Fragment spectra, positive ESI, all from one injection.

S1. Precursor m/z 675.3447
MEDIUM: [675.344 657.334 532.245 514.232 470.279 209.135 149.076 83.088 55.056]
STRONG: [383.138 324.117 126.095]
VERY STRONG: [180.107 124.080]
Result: Neutral losses: H2O to 657.334. No confident formula. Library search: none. Observed at 312 s.

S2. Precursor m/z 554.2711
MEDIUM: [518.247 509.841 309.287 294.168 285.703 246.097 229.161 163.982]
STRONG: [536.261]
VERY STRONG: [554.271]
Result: Neutral losses: H2O to 536.261, 2 H2O to 518.247. No confident formula. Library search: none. Observed at 297 s.

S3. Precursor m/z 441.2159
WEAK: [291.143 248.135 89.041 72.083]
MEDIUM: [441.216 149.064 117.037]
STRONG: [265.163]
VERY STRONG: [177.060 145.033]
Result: Ranked ion formulas (unconfirmed): C19H37O9S+ 0.08. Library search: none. Observed at 292 s.

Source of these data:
Species: Mus musculus
Mass spectrometer: Q Exactive
Study: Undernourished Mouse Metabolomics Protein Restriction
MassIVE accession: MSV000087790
